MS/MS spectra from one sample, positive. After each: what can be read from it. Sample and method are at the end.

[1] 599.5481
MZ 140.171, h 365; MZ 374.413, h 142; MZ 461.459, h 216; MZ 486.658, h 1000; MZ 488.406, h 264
Likely inorganic or metal-containing ion. This scan alone may not settle the call. Observed at 12.9 min.

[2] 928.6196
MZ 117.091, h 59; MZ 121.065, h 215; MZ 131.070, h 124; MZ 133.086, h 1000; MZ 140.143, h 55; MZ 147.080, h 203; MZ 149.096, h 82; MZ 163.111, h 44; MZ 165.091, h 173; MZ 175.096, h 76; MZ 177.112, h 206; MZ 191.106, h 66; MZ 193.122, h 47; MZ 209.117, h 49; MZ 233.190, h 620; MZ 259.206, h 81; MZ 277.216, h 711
Tentatively CCCCCCCCc1ccc(OCCOCCOCCOCCOCCOCCOCCOCCOCCOCCOCCOCCOCCOCCOCCOCCO)cc1 or a related isomer (C46H86O17, [M+NH4]+). Observed at 12.8 min.
Peak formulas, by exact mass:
- 117.091 = C6H13O2+
- 121.065 = C8H9O+
- 131.070 = C6H11O3+
- 133.086 = C6H13O3+
- 147.080 = C10H11O+
- 149.096 = C10H13O+
- 163.111 = C11H15O+
- 165.091 = C10H13O2+
- 175.096 = C8H15O4+
- 177.112 = C8H17O4+
- 191.106 = C12H15O2+
- 193.122 = C12H17O2+
- 209.117 = C12H17O3+
- 233.190 = C16H25O+
- 259.206 = C18H27O+
- 277.216 = C18H29O2+
Possible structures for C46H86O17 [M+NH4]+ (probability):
- CC(C)(C)CC(C)(C)c1ccc(OCCOCCOCCOCCOCCOCCOCCOCCOCCOCCOCCOCCOCCOCCOCCOCCO)cc1 0.27
- CCCCCCCCc1ccc(OCCOCCOCCOCCOCCOCCOCCOCCOCCOCCOCCOCCOCCOCCOCCOCCO)cc1 0.13
- other 0.60

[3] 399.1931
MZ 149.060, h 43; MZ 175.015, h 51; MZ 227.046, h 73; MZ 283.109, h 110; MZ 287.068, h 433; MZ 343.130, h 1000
Mass differences fit C4H8 to 343.130. Tentative formulas, best first: C22H27N2O5+ (score 0.09, explains 100%). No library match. Observed at 12.6 min.

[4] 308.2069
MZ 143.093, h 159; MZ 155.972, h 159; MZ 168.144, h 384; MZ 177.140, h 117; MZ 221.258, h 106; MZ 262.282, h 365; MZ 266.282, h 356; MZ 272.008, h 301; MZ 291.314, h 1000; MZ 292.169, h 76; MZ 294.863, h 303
Ion formula probably C14H30NO6+. Another ion of the same compound would help confirm this. Much of the strong signal is not assigned to this ion. Observed at 12.6 min.

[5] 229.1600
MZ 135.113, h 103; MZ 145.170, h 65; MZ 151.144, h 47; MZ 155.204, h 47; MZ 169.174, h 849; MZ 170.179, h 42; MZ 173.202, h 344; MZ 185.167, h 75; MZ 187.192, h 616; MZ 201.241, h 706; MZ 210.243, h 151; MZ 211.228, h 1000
Ion formula probably C16H21O+. This scan alone may not settle the call. Much of the strong signal is not assigned to this ion. Observed at 12.9 min.

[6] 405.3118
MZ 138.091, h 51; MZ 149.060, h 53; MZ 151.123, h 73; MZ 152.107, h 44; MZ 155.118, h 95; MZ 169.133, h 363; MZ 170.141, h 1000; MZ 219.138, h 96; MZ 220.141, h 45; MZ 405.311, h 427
Fragments with one fitting formula: 151.123 C9H15N2+. Tentative formulas, best first: C24H41N2O3+ (score 0.19, explains 93%). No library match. Observed at 12.7 min.

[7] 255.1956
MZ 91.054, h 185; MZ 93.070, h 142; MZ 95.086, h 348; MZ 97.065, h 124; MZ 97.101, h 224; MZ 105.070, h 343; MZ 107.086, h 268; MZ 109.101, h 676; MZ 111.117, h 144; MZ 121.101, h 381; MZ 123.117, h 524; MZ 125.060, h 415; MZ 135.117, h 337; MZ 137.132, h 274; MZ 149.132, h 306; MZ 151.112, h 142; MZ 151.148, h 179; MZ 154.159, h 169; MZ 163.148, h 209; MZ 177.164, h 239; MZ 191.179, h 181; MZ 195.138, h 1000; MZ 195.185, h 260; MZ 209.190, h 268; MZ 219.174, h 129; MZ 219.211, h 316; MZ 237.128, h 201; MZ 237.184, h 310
Ion C15H27O3+, likely [M+H]+ of C15H26O3; structure open. Observed at 12.3 min.
Peak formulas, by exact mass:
- 91.054 = C7H7+
- 93.070 = C7H9+
- 95.086 = C7H11+
- 97.065 = C6H9O+
- 97.101 = C7H13+
- 105.070 = C8H9+
- 107.086 = C8H11+
- 109.101 = C8H13+
- 111.117 = C8H15+
- 121.101 = C9H13+
- 123.117 = C9H15+
- 125.060 = C7H9O2+
- 135.117 = C10H15+
- 137.132 = C10H17+
- 149.132 = C11H17+
- 151.112 = C10H15O+
- 151.148 = C11H19+
- 163.148 = C12H19+ loss of C3H8O3
- 177.164 = C13H21+ loss of C2H6O3
- 191.179 = C14H23+ loss of CH2O2 + H2O
- 195.138 = C12H19O2+ loss of C3H8O
- 209.190 = C14H25O+ loss of CH2O2
- 219.174 = C15H23O+ loss of 2 H2O
- 237.184 = C15H25O2+ loss of H2O

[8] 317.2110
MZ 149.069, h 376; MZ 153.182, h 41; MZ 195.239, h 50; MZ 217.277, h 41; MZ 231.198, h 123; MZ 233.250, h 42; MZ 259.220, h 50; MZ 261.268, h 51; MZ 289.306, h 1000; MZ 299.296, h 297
Composition C20H29O3+; not identified further. This scan alone may not settle the call. Much of the strong signal is not assigned to this ion. Observed at 12.3 min.

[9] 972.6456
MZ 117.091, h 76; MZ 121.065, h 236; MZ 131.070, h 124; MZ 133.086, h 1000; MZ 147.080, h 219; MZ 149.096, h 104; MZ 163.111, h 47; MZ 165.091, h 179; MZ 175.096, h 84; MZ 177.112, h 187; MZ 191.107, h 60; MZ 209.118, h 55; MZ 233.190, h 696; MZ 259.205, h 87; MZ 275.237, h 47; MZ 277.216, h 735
Ion C48H94NO18+, likely [M+NH4]+ of C48H90O18; structure open. Observed at 12.7 min.
Peak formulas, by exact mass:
- 117.091 = C6H13O2+
- 121.065 = C8H9O+
- 131.070 = C6H11O3+
- 133.086 = C6H13O3+
- 147.080 = C10H11O+
- 149.096 = C10H13O+
- 163.111 = C11H15O+
- 165.091 = C10H13O2+
- 175.096 = C8H15O4+
- 177.112 = C8H17O4+
- 191.107 = C12H15O2+
- 209.118 = C12H17O3+
- 233.190 = C16H25O+
- 259.205 = C18H27O+
- 275.237 = C19H31O+
- 277.216 = C18H29O2+
Possible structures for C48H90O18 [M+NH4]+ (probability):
- CC(C)(C)CC(C)(C)c1ccc(OCCOCCOCCOCCOCCOCCOCCOCCOCCOCCOCCOCCOCCOCCOCCOCCOCCO)cc1 0.20
- CCCCCCCCc1ccc(OCCOCCOCCOCCOCCOCCOCCOCCOCCOCCOCCOCCOCCOCCOCCOCCOCCO)cc1 0.18
- other 0.62

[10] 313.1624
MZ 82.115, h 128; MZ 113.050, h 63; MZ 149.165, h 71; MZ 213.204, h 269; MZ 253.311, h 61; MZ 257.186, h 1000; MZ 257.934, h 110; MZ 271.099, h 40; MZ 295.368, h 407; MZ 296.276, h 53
Ion formula probably C14H26NaO6+. This scan alone may not settle the call. Much of the strong signal is not assigned to this ion. Observed at 12.6 min.

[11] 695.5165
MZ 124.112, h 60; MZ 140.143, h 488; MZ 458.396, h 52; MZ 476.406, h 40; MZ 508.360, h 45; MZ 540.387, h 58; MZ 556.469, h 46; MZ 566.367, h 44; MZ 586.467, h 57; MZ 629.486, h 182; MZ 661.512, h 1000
Fragments with one fitting formula: 140.143 C9H18N+, 124.112 C8H14N+. No confident formula. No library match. Observed at 12.7 min.

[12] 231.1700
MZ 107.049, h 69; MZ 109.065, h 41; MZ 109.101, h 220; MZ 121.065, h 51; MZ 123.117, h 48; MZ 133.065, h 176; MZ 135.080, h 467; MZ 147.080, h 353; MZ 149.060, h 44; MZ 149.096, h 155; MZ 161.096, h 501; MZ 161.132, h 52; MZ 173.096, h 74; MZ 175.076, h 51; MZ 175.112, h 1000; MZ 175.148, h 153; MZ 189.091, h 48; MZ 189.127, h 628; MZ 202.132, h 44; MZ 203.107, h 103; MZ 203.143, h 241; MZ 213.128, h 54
Fragments with one fitting formula: 109.101 C8H13+. No confident formula. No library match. Observed at 12.8 min.

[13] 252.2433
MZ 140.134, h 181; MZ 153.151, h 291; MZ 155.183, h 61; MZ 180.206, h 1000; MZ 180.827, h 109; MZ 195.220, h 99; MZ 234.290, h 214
Composition C15H30N3+; not identified further. This scan alone may not settle the call. Much of the strong signal is not assigned to this ion. Observed at 12.9 min.

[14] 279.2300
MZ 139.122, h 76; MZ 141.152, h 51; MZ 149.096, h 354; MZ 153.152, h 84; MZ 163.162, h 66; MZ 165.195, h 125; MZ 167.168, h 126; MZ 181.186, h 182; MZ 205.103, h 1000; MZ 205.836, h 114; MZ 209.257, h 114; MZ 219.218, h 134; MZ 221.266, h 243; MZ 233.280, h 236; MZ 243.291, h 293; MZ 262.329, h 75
Composition C18H31O2+; not identified further. This scan alone may not settle the call. Much of the strong signal is not assigned to this ion. Observed at 12.4 min.

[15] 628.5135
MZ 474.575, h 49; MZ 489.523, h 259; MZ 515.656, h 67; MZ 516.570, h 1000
Likely inorganic or metal-containing ion. This scan alone may not settle the call. Observed at 12.5 min.

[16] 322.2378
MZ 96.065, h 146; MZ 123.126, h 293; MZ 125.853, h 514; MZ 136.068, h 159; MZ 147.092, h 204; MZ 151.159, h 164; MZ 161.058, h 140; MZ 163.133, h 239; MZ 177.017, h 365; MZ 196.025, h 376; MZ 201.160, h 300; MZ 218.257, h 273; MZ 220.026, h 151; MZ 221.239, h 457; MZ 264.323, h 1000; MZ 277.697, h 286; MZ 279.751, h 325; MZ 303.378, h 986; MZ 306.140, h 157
Ion formula probably C19H32NO3+. This scan alone may not settle the call. Much of the strong signal is not assigned to this ion. Observed at 12.6 min.

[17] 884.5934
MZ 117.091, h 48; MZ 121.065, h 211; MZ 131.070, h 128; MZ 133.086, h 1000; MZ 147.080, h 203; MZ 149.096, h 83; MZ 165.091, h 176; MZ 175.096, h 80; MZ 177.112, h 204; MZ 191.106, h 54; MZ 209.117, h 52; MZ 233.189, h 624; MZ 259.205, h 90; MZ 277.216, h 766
Ion C44H86NO16+, likely [M+NH4]+ of C44H82O16; structure open. Observed at 13.0 min.
Peak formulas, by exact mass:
- 117.091 = C6H13O2+
- 121.065 = C8H9O+
- 131.070 = C6H11O3+
- 133.086 = C6H13O3+
- 147.080 = C10H11O+
- 149.096 = C10H13O+
- 165.091 = C10H13O2+
- 175.096 = C8H15O4+
- 177.112 = C8H17O4+
- 191.106 = C12H15O2+
- 209.117 = C12H17O3+
- 233.189 = C16H25O+
- 259.205 = C18H27O+
- 277.216 = C18H29O2+
Possible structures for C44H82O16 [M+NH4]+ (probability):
- CC(C)(C)CC(C)(C)c1ccc(OCCOCCOCCOCCOCCOCCOCCOCCOCCOCCOCCOCCOCCOCCOCCO)cc1 0.42
- CCCCCCCCc1ccc(OCCOCCOCCOCCOCCOCCOCCOCCOCCOCCOCCOCCOCCOCCOCCO)cc1 0.12
- other 0.46

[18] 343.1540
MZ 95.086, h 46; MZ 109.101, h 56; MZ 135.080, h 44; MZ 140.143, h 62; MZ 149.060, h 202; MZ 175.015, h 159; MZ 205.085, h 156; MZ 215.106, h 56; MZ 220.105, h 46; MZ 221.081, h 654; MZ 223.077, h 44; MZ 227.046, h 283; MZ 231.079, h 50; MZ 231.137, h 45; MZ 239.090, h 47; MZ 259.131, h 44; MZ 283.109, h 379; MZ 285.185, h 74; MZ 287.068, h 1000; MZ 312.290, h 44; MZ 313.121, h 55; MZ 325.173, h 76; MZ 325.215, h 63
Likely metal adduct ion. Observed at 12.7 min.

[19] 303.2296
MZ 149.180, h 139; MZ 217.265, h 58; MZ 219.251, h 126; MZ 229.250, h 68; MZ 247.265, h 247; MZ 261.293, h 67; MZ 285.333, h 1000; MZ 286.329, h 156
Composition C18H32NaO2+; not identified further. Another ion of the same compound would help confirm this. Much of the strong signal is not assigned to this ion. Observed at 12.4 min.

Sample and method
Sample origin: Homo sapiens
MS platform: LTQ Orbitrap Velos
This injection: method: lipidomics LC-MS/MS positive mode, HSS T3 column, LTQ Orbitrap Velos; material: primary human airway epithelial cells; time: 36 h; treatment: mock infection
Project: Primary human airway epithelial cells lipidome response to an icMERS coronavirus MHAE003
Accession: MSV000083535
